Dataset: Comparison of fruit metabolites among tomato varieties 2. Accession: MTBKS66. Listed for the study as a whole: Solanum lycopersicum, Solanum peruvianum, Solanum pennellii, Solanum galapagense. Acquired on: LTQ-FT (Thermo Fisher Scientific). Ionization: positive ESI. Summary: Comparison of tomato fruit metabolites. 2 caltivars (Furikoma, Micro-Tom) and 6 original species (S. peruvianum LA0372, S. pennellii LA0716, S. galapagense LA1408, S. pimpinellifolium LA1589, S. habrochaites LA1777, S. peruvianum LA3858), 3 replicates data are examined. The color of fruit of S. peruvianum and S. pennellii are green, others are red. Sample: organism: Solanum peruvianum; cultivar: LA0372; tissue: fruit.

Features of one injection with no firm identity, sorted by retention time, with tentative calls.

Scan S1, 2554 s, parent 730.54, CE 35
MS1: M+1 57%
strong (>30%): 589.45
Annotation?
Tentative composition C40H77NO8P+. This scan alone may not settle the call.

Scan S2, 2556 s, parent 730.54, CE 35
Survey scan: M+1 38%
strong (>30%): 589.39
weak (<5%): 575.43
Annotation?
Tentative composition C40H77NO8P+. This scan alone may not settle the call.

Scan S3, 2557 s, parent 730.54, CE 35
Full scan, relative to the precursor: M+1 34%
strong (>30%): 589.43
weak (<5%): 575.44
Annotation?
The ion is C40H77NO8P+. This scan alone may not settle the call.

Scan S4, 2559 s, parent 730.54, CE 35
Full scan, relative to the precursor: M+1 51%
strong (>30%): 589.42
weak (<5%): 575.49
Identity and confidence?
The ion is C40H77NO8P+. This scan alone may not settle the call. (p = 0.97)

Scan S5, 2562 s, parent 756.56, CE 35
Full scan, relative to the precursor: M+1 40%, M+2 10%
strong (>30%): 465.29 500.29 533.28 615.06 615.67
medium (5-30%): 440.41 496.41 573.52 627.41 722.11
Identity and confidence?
Tentative composition C42H79NO8P+. This scan alone may not settle the call.

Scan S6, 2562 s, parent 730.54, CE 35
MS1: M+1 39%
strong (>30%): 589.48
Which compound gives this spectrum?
The ion is C40H77NO8P+. This scan alone may not settle the call. (p = 0.94)

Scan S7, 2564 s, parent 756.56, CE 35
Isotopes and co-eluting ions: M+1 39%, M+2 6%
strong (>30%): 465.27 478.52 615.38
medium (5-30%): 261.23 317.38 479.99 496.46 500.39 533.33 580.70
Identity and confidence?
Tentative composition C42H79NO8P+. This scan alone may not settle the call.

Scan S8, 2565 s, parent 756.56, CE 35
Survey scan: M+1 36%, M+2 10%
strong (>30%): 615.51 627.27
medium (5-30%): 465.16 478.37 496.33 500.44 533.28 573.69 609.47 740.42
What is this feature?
Tentative composition C42H79NO8P+. This scan alone may not settle the call. (p = 0.73)

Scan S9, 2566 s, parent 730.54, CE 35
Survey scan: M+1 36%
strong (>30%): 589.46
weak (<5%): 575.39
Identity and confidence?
Tentative composition C40H77NO8P+. This scan alone may not settle the call. (p = 0.70)

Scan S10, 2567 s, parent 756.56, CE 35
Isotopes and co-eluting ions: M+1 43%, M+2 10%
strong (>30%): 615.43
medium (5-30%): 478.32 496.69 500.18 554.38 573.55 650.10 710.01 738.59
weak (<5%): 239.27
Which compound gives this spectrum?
Tentative composition C42H79NO8P+. This scan alone may not settle the call. (p = 0.73)

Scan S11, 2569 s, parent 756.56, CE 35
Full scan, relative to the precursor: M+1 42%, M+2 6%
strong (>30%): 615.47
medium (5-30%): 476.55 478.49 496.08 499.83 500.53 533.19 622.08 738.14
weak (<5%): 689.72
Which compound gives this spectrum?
Tentative composition C42H79NO8P+. This scan alone may not settle the call.

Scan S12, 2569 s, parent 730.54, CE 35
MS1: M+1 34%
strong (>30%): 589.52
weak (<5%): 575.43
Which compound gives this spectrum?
Tentative composition C40H77NO8P+. (p = 0.72)

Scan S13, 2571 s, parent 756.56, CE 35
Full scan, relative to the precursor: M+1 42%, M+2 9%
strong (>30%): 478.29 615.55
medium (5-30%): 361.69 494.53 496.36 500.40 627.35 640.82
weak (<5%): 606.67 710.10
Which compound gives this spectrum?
Tentative composition C42H79NO8P+.

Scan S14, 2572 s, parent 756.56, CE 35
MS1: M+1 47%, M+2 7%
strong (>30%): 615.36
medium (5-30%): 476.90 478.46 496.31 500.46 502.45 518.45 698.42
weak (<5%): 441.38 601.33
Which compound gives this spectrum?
Tentative composition C42H79NO8P+. This scan alone may not settle the call.

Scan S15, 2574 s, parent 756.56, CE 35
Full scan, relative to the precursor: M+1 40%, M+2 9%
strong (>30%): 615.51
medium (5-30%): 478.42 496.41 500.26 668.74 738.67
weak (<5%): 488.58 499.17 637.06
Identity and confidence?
Tentative composition C42H79NO8P+. This scan alone may not settle the call.

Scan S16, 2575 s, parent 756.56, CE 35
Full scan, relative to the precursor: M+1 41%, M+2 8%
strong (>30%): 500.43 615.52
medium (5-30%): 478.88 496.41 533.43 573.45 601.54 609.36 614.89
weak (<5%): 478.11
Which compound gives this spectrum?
Tentative composition C42H79NO8P+. This scan alone may not settle the call. (p = 0.73)

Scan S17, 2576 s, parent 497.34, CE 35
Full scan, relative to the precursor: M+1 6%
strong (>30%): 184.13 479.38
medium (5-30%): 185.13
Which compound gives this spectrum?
Tentative composition C24H51NO7P+. What was isolated is the M+1 isotope of that ion.

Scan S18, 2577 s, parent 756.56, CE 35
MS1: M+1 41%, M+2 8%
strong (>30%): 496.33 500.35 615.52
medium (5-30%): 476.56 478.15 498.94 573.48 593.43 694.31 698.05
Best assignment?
Tentative composition C42H79NO8P+. This scan alone may not settle the call. (p = 0.77)

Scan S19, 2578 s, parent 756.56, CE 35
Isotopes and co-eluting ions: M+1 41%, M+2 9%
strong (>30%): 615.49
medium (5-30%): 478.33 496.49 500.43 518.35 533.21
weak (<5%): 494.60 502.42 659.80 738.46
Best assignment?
Tentative composition C42H79NO8P+. This scan alone may not settle the call. (p = 0.77)

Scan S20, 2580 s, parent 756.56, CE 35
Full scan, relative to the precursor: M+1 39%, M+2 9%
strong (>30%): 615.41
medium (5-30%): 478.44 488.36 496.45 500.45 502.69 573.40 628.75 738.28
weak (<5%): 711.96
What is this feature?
Tentative composition C42H79NO8P+. This scan alone may not settle the call.

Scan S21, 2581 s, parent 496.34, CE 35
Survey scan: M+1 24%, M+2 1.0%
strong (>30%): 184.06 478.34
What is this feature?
Tentative composition C24H51NO7P+. This scan alone may not settle the call.

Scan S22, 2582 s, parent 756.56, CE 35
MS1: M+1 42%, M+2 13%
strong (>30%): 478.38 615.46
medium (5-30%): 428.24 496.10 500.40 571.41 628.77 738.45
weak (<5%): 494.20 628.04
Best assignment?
Tentative composition C42H79NO8P+. This scan alone may not settle the call. (p = 0.77)

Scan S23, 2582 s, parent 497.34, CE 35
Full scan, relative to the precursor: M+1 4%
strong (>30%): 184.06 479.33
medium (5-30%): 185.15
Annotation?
Tentative composition C24H51NO7P+. What was isolated is the M+1 isotope of that ion.

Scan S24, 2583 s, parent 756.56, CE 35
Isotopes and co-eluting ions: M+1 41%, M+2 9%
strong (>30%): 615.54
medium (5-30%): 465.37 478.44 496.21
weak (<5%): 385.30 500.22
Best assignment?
Ion C42H79NO8P+, likely [M+H]+ of C42H78NO8P; structure open. (p = 0.78)

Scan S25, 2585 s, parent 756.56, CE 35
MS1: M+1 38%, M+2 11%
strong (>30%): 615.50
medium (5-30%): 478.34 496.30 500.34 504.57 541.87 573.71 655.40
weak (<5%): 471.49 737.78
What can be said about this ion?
Tentative composition C42H79NO8P+. This scan alone may not settle the call. (p = 0.77)

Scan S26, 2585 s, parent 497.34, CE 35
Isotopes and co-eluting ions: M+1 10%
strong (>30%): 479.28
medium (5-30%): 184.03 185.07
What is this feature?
Tentative composition C24H51NO7P+. What was isolated is the M+1 isotope of that ion.

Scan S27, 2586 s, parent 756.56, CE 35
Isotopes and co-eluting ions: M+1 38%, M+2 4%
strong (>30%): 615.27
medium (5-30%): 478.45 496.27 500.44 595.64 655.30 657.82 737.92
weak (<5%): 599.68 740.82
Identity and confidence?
Tentative composition C42H79NO8P+. This scan alone may not settle the call.

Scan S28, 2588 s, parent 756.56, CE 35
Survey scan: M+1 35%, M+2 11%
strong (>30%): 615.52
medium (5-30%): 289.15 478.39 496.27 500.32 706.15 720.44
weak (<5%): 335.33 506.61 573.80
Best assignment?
Tentative composition C42H79NO8P+. This scan alone may not settle the call.

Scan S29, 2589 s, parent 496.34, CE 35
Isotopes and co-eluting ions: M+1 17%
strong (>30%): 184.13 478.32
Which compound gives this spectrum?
Tentative composition C24H51NO7P+. This scan alone may not settle the call.

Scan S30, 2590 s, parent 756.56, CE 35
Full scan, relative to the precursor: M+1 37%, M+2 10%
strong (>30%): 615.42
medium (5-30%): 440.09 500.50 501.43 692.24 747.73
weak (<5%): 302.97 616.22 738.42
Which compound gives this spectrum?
Tentative composition C42H79NO8P+. This scan alone may not settle the call.
